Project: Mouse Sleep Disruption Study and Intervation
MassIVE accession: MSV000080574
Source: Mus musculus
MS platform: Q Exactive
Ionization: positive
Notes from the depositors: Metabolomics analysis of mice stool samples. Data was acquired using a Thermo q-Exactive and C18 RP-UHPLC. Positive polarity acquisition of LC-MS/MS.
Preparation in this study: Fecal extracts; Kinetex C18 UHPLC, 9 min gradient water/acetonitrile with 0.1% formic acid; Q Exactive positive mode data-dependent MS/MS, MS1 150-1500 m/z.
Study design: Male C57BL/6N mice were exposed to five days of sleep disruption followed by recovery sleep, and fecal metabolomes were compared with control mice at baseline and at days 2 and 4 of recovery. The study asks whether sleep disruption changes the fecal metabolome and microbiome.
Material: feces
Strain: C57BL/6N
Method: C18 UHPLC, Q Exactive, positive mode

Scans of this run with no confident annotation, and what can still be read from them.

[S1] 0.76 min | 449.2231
396.1763 = 9 C18H26N3O7+ loss of 2 H2O + NH3
395.1923 = 11 C18H27N4O6+ loss of 3 H2O
330.2138 = 12
279.1318 = 13
264.0975 = 11
263.1755 = 15 C15H23N2O2+
231.0981 = 16 C9H15N2O5+
217.0827 = 14 C8H13N2O5+
201.1228 = 25 C9H17N2O3+
173.1286 = 38 C8H17N2O2+
164.1069 = 20 C10H14NO+
120.0658 = 11
96.0443 = 20 C5H6NO+
87.0999 = 11
87.0552 = 12 C3H7N2O+
86.0965 = 100 C5H12N+
84.0808 = 11 C5H10N+
84.0445 = 9 C4H6NO+
74.0602 = 12 C3H8NO+
72.0810 = 23 C4H10N+
70.0654 = 26 C4H8N+
60.0449 = 10 C2H6NO+
-> Best ion formula, uncertain: C18H33N4O9+.

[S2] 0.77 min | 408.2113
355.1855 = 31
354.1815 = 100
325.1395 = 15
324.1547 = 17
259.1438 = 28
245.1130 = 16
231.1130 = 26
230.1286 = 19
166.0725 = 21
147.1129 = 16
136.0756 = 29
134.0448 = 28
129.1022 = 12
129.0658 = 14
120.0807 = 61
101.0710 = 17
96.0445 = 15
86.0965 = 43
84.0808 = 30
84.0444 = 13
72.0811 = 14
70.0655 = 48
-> Neutral losses: 3 H2O to 354.1815. By mass alone: 129.0658 C5H9N2O2+, 101.0710 C4H9N2O+, 86.0965 C5H12N+, 84.0808 C5H10N+, 84.0444 C4H6NO+, 72.0811 C4H10N+, 70.0655 C4H8N+. Often a marker: 86.0965 (leucine or isoleucine immonium), 84.0808 (lysine or pipecolate immonium), 70.0655 (proline immonium); isomers are possible. Candidate ion formulas, none certain: C20H30N3O6+ 0.08. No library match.

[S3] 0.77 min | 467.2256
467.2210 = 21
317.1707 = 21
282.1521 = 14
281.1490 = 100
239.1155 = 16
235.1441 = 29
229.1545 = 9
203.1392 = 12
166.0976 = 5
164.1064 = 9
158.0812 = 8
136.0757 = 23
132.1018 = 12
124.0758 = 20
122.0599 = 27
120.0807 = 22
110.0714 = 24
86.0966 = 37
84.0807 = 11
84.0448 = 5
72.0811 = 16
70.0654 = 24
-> By mass alone: 86.0966 C5H12N+, 84.0807 C5H10N+, 72.0811 C4H10N+, 70.0654 C4H8N+. Often a marker: 86.0966 (leucine or isoleucine immonium), 70.0654 (proline immonium); isomers are possible. No confident formula. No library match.

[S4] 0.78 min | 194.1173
194.1175 = 100 C11H16NO2+ (precursor)
177.0546 = 16
170.9723 = 5
161.1282 = 6
157.1084 = 5
149.0600 = 5 C9H9O2+ loss of C2H7N
148.1121 = 9 C10H14N+ loss of CH2O2
145.0283 = 10
144.1019 = 13 C7H14NO2+ loss of C4H2
141.1021 = 4
138.0662 = 16
135.0440 = 46 C8H7O2+ loss of C3H9N
116.0706 = 4 C5H10NO2+ loss of C6H6
112.0870 = 5
89.0597 = 12
88.0393 = 5 C3H6NO2+
86.0965 = 21 C5H12N+
84.0809 = 15 C5H10N+
72.0812 = 7 C4H10N+
70.0655 = 19 C4H8N+
69.0703 = 6 C5H9+
58.0656 = 17 C3H8N+
-> Likely formula C11H15NO2 ([M+H]+, ion C11H16NO2+).
Ranked candidates for C11H15NO2 [M+H]+: 2-(ethylamino)-3-phenylpropanoic acid, CCNC(Cc1ccccc1)C(=O)O 0.06 | 2-phenyl-2-(propylamino)acetic acid, CCCNC(C(=O)O)c1ccccc1 0.04 | other 0.90

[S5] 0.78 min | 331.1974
243.1339 = 5 C11H19N2O4+ loss of C3H8N2O
215.1392 = 8 C10H19N2O3+
214.1185 = 8 C9H16N3O3+
213.1597 = 15 C11H21N2O2+
200.1029 = 6 C8H14N3O3+
199.1804 = 10 C11H23N2O+
186.1236 = 32 C8H16N3O2+
185.1648 = 39 C10H21N2O+
183.0765 = 6 C8H11N2O3+
169.0971 = 8 C8H13N2O2+
157.1336 = 5 C8H17N2O+
155.0815 = 4 C7H11N2O2+
154.0975 = 4 C7H12N3O+
149.0598 = 7 C9H9O2+
141.1022 = 7 C7H13N2O+
132.1018 = 8 C6H14NO2+
127.0866 = 5 C6H11N2O+
89.0710 = 6 C3H9N2O+
86.0965 = 100 C5H12N+
85.0285 = 4
72.0811 = 41 C4H10N+
70.0654 = 4
-> Tentatively Asn-Val-Val, CC(C)C(NC(=O)C(NC(=O)C(N)CC(N)=O)C(C)C)C(=O)O or a related isomer (C14H26N4O5, [M+H]+). Class: Polypeptides.
Ranked candidates for C14H26N4O5 [M+H]+: Asn-Val-Val, CC(C)C(NC(=O)C(NC(=O)C(N)CC(N)=O)C(C)C)C(=O)O 0.37 | other 0.63

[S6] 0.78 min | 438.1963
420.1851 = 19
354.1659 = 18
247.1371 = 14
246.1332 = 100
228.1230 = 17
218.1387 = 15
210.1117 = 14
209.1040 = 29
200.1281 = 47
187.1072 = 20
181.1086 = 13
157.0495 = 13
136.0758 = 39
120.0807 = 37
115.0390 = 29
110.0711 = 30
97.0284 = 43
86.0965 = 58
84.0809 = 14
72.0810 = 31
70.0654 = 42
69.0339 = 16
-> Neutral losses: H2O to 420.1851. By mass alone: 115.0390 C5H7O3+, 86.0965 C5H12N+, 84.0809 C5H10N+, 72.0810 C4H10N+, 70.0654 C4H8N+, 69.0339 C4H5O+. Often a marker: 86.0965 (leucine or isoleucine immonium), 70.0654 (proline immonium); isomers are possible. No confident formula. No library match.

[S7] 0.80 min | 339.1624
339.1638 = 100 C13H24N4NaO5+ (precursor)
227.0832 = 7
226.0800 = 95 C7H13N3NaO4+
209.0531 = 4
205.0975 = 10 C11H13N2O2+
178.1059 = 9
177.1023 = 65 C10H13N2O+
155.0429 = 9 C4H8N2NaO3+
136.0757 = 4 C8H10NO+
130.0863 = 5 C6H12NO2+
129.1021 = 7
121.0843 = 9
120.0808 = 71
116.0708 = 2
110.0713 = 9 C5H8N3+
88.0393 = 6 C3H6NO2+
86.0965 = 28 C5H12N+
84.0809 = 13 C5H10N+
84.0446 = 8 C4H6NO+
74.0604 = 4 C3H8NO+
72.0811 = 15 C4H10N+
70.0655 = 10 C4H8N+
-> Likely formula C13H24N4O5 ([M+Na]+, ion C13H24N4NaO5+).

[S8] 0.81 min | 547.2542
547.2490 = 9 C25H35N6O8+ (precursor)
348.1667 = 13
237.1345 = 49
229.1180 = 10 C10H17N2O4+
228.1333 = 6 C10H18N3O3+
210.1427 = 4
209.1397 = 81 C10H17N4O+
201.1230 = 12 C9H17N2O3+
200.1380 = 5
186.0865 = 6 C7H12N3O3+
173.0924 = 7 C7H13N2O3+
164.1182 = 24 C9H14N3+
138.0659 = 11 C6H8N3O+
129.1021 = 7
110.0713 = 100 C5H8N3+
102.0548 = 11 C4H8NO2+
101.0709 = 7 C4H9N2O+
87.0555 = 29 C3H7N2O+
86.0965 = 34 C5H12N+
84.0444 = 10 C4H6NO+
72.0811 = 24 C4H10N+
70.0655 = 17 C4H8N+
-> Likely formula C25H34N6O8 ([M+H]+, ion C25H35N6O8+). A better scan would help confirm this.
Ranked candidates for C25H34N6O8 [M+H]+: CC(C)C(NC(=O)C(N)Cc1cnc[nH]1)C(=O)NC(CCC(=O)O)C(=O)NC(Cc1ccc(O)cc1)C(=O)O (in silico) 0.11 | other 0.89

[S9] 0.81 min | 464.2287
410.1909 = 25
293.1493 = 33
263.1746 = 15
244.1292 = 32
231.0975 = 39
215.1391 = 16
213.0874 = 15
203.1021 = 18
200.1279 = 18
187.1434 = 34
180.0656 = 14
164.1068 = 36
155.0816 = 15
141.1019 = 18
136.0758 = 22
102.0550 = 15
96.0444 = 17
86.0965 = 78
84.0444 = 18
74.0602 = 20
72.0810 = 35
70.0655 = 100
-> By mass alone: 102.0550 C4H8NO2+, 86.0965 C5H12N+, 84.0444 C4H6NO+, 74.0602 C3H8NO+, 72.0810 C4H10N+, 70.0655 C4H8N+. Often a marker: 86.0965 (leucine or isoleucine immonium), 84.0444 (glutamate or glutamine fragment), 70.0655 (proline immonium); isomers are possible. No confident formula. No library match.

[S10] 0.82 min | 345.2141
327.2024 = 25 C15H27N4O4+ loss of H2O
231.0975 = 18 C9H15N2O5+
228.1343 = 13 C10H18N3O3+
211.1084 = 7 C10H15N2O3+
210.1238 = 22 C10H16N3O2+
200.1393 = 23 C9H18N3O2+
189.1235 = 8 C8H17N2O3+
185.1648 = 8 C10H21N2O+
183.1129 = 58 C9H15N2O2+
182.1288 = 63 C9H16N3O+
157.1336 = 10 C8H17N2O+
157.0972 = 9 C7H13N2O2+
138.0912 = 7 C8H12NO+
129.1022 = 13
118.0862 = 69 C5H12NO2+
116.0706 = 21 C5H10NO2+
101.0709 = 7 C4H9N2O+
86.0965 = 52 C5H12N+
84.0445 = 12 C4H6NO+
83.0604 = 13 C4H7N2+
72.0811 = 100 C4H10N+
70.0654 = 28 C4H8N+
-> Tentatively Gln-Val-Val, CC(C)C(NC(=O)C(NC(=O)C(N)CCC(N)=O)C(C)C)C(=O)O or a related isomer (C15H28N4O5, [M+H]+).
Ranked candidates for C15H28N4O5 [M+H]+: Gln-Val-Val, CC(C)C(NC(=O)C(NC(=O)C(N)CCC(N)=O)C(C)C)C(=O)O 0.39 | other 0.61

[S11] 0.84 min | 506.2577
320.1971 = 28
275.1340 = 14
275.1003 = 12
201.1233 = 25
193.0610 = 11
187.1075 = 14
171.0764 = 16
159.0766 = 12
141.0659 = 18
129.1021 = 13
118.0862 = 12 C5H12NO2+
110.0713 = 13
104.0532 = 11 C4H10NS+
102.0549 = 11 C4H8NO2+
96.0442 = 18 C5H6NO+
87.0553 = 26
86.0965 = 100 C5H12N+
84.0811 = 12 C5H10N+
84.0445 = 15 C4H6NO+
74.0603 = 11 C3H8NO+
72.0810 = 51 C4H10N+
70.0654 = 31 C4H8N+
-> Best ion formula, uncertain: C25H41NNaO6S+. The call may need more than this one scan.

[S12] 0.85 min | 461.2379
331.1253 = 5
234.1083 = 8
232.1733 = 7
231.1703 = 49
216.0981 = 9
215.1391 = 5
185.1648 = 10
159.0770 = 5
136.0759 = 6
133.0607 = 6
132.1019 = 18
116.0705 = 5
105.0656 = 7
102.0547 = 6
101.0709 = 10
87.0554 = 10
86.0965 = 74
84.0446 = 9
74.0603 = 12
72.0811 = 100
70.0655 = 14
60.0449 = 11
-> By mass alone: 116.0705 C5H10NO2+, 105.0656 C3H9N2O2+, 102.0547 C4H8NO2+, 101.0709 C4H9N2O+, 87.0554 C3H7N2O+, 86.0965 C5H12N+, 84.0446 C4H6NO+, 74.0603 C3H8NO+, 72.0811 C4H10N+, 70.0655 C4H8N+, 60.0449 C2H6NO+. Often a marker: 86.0965 (leucine or isoleucine immonium); isomers are possible. No confident formula. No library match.

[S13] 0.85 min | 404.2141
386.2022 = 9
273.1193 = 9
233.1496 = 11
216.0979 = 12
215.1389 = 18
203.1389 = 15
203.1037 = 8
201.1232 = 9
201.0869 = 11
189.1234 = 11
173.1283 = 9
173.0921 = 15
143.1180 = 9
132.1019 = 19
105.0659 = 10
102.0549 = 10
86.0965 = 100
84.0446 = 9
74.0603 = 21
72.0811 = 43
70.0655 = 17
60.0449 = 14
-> By mass alone: 102.0549 C4H8NO2+, 86.0965 C5H12N+, 84.0446 C4H6NO+, 74.0603 C3H8NO+, 72.0811 C4H10N+, 70.0655 C4H8N+, 60.0449 C2H6NO+. Often a marker: 86.0965 (leucine or isoleucine immonium), 70.0655 (proline immonium); isomers are possible. No confident formula. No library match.

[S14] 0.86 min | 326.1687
326.1689 = 100 C13H25N3NaO5+ (precursor)
282.1418 = 7 C11H21N3NaO4+ loss of C2H4O
227.1003 = 43 C8H16N2NaO4+ loss of C5H9NO
214.1269 = 9
213.1234 = 70 C10H17N2O3+
211.1439 = 24 C11H19N2O2+
183.1490 = 24 C10H19N2O+
182.1292 = 13 C9H16N3O+
156.0766 = 12 C6H10N3O2+
136.0759 = 22 C8H10NO+
130.0862 = 8 C6H12NO2+
129.1022 = 17
128.0319 = 11 C3H7NNaO3+
121.0842 = 8
120.0807 = 28
116.0707 = 22 C5H10NO2+
110.0714 = 22 C5H8N3+
86.0965 = 55 C5H12N+
84.0808 = 26 C5H10N+
84.0445 = 10 C4H6NO+
72.0811 = 27 C4H10N+
70.0655 = 94 C4H8N+
-> Likely formula C13H25N3O5 ([M+Na]+, ion C13H25N3NaO5+).

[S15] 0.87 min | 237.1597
237.1597 = 66 C13H21N2O2+ (precursor)
221.1367 = 18
220.1334 = 100 C13H18NO2+ loss of NH3
213.9226 = 3
178.0723 = 3
150.0631 = 4
149.0598 = 41 C9H9O2+ loss of C4H12N2
129.1022 = 8
121.0648 = 11 C8H9O+
120.0808 = 7
89.1075 = 2
86.0965 = 12 C5H12N+
84.0809 = 8 C5H10N+
73.0844 = 3
72.0811 = 64 C4H10N+
70.0654 = 8 C4H8N+
-> [M+H]+ of C13H20N2O2; best candidate, uncertain: N-(4-aminobutyl)-3-(4-hydroxyphenyl)propanimidic acid, NCCCCNC(=O)CCc1ccc(O)cc1.
Ranked candidates for C13H20N2O2 [M+H]+: N-(4-aminobutyl)-3-(4-hydroxyphenyl)propanimidic acid, NCCCCNC(=O)CCc1ccc(O)cc1 0.60 | N-(4-aminobutyl)-3-(2-hydroxyphenyl)propanamide, NCCCCNC(=O)CCc1ccccc1O 0.05 | other 0.35

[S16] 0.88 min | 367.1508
349.1393 = 41 C17H21N2O6+ loss of H2O
332.1111 = 34 C17H18NO6+ loss of H2O + NH3
331.1286 = 16 C17H19N2O5+ loss of 2 H2O
276.1223 = 18 C15H18NO4+ loss of C2H5NO3
268.1259 = 24
258.1121 = 19 C15H16NO3+
237.1348 = 51
229.0971 = 82 C13H13N2O2+
209.1397 = 62 C12H19NO2+•
202.0843 = 21
191.1178 = 37 C11H15N2O+
188.0706 = 68 C11H10NO2+
164.1184 = 20
156.0809 = 27 C11H10N+
146.0600 = 29 C9H8NO+
144.0807 = 29 C10H10N+
130.0652 = 18 C9H8N+
120.0808 = 78
110.0713 = 100
86.0965 = 29 C5H12N+
72.0811 = 28 C4H10N+
60.0448 = 30 C2H6NO+
-> Likely formula C17H22N2O7 ([M+H]+, ion C17H23N2O7+). A better scan would help confirm this.
Ranked candidates for C17H22N2O7 [M+H]+: 1-beta-D-Glucopyranosyl-L-tryptophan, NC(Cc1cn(C2OC(CO)C(O)C(O)C2O)c2ccccc12)C(=O)O 0.07 | Tryptophan 2-C-mannoside, NC(Cc1c(C2OC(CO)C(O)C(O)C2O)[nH]c2ccccc12)C(=O)O 0.05 | other 0.88

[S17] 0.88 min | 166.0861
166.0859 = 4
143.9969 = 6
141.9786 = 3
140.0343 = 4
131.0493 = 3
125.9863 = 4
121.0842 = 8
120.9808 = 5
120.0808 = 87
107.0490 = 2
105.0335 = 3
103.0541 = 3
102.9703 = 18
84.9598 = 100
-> Ion formula C9H12NO2+; adduct and structure open. A better scan would help confirm this. Some main peaks are unassigned, so the spectrum may be mixed.

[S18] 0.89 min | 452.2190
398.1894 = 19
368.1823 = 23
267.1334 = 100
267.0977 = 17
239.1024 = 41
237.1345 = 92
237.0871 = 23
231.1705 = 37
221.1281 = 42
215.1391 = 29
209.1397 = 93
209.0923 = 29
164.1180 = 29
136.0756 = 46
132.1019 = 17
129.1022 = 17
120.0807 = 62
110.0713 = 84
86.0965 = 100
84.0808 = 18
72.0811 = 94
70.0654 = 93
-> Neutral losses: 3 H2O to 398.1894. By mass alone: 86.0965 C5H12N+, 84.0808 C5H10N+, 72.0811 C4H10N+, 70.0654 C4H8N+. Often a marker: 86.0965 (leucine or isoleucine immonium), 84.0808 (lysine or pipecolate immonium), 70.0654 (proline immonium); isomers are possible. No confident formula. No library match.

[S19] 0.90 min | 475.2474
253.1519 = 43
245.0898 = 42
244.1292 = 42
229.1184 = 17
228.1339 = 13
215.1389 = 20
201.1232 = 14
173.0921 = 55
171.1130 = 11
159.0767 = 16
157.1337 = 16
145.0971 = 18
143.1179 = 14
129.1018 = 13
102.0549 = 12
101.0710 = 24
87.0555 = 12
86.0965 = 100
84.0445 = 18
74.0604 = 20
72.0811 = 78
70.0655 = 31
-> By mass alone: 145.0971 C6H13N2O2+, 102.0549 C4H8NO2+, 101.0710 C4H9N2O+, 87.0555 C3H7N2O+, 86.0965 C5H12N+, 84.0445 C4H6NO+, 74.0604 C3H8NO+, 72.0811 C4H10N+, 70.0655 C4H8N+. Often a marker: 86.0965 (leucine or isoleucine immonium), 84.0445 (glutamate or glutamine fragment), 70.0655 (proline immonium); isomers are possible. No confident formula. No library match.

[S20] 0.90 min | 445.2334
244.0924 = 17
243.1082 = 19
228.1337 = 11
215.1391 = 19 C10H19N2O3+
201.1231 = 15 C9H17N2O3+
201.0861 = 11 C8H13N2O4+
200.1390 = 19
187.0714 = 10 C7H11N2O4+
183.1125 = 11 C9H15N2O2+
173.1287 = 10 C8H17N2O2+
166.0861 = 13 C9H12NO2+
147.0764 = 10 C5H11N2O3+
143.1181 = 11 C7H15N2O+
129.1022 = 13
129.0658 = 18 C5H9N2O2+
116.0707 = 11 C5H10NO2+
101.0710 = 26 C4H9N2O+
87.0553 = 36 C3H7N2O+
86.0965 = 100 C5H12N+
84.0445 = 13 C4H6NO+
72.0811 = 40 C4H10N+
70.0655 = 51 C4H8N+
-> Best ion formula, uncertain: C24H33N2O6+. The call may need more than this one scan.
Ranked candidates for C24H32N2O6 [M+H]+: JBIR-94, COc1cc(CCC(=O)NCCCCNC(=O)CCc2ccc(O)c(OC)c2)ccc1O 0.30 | other 0.70

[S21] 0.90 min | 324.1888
324.1891 = 90 C14H27N3NaO4+ (precursor)
306.1436 = 12
253.1524 = 14 C11H22N2NaO3+ loss of C3H5NO
249.1236 = 6
221.1289 = 17 C12H17N2O2+
205.0965 = 10 C11H13N2O2+
177.1020 = 34 C10H13N2O+
159.0766 = 19 C6H11N2O3+
136.0757 = 8 C8H10NO+
130.0871 = 7 C6H12NO2+
129.1020 = 13
121.0844 = 7
120.0808 = 100
112.0368 = 14 C3H7NNaO2+
110.0713 = 14 C5H8N3+
102.0548 = 8 C4H8NO2+
86.0965 = 37 C5H12N+
84.0809 = 19 C5H10N+
84.0445 = 15 C4H6NO+
74.0604 = 11 C3H8NO+
72.0811 = 29 C4H10N+
70.0655 = 21 C4H8N+
-> Best ion formula, uncertain: C14H27N3NaO4+.

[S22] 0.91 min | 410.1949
355.1847 = 13 C17H27N2O6+ loss of C2HNO
339.1636 = 11
325.1395 = 13 C15H21N2O6+ loss of C4H7NO
297.1145 = 16
277.1538 = 10 C15H21N2O3+
249.1594 = 37 C14H21N2O2+
234.1241 = 17 C12H16N3O2+
217.0981 = 10 C12H13N2O2+
213.1234 = 8 C10H17N2O3+
188.0708 = 9 C11H10NO2+
137.0791 = 13
136.0757 = 100 C8H10NO+
129.1023 = 12
120.0808 = 65
110.0712 = 9 C5H8N3+
96.0445 = 11 C5H6NO+
86.0965 = 93 C5H12N+
84.0808 = 14 C5H10N+
84.0446 = 12 C4H6NO+
74.0603 = 8 C3H8NO+
72.0811 = 25 C4H10N+
70.0654 = 24 C4H8N+
-> Likely formula C19H27N3O7 ([M+H]+, ion C19H28N3O7+). Class: Polypeptides.
Ranked candidates for C19H27N3O7 [M+H]+: Leu-Tyr-Asp, CC(C)CC(N)C(=O)NC(Cc1ccc(O)cc1)C(=O)NC(CC(=O)O)C(=O)O 0.25 | Ile-Tyr-Asp, CCC(C)C(N)C(=O)NC(Cc1ccc(O)cc1)C(=O)NC(CC(=O)O)C(=O)O 0.06 | other 0.69
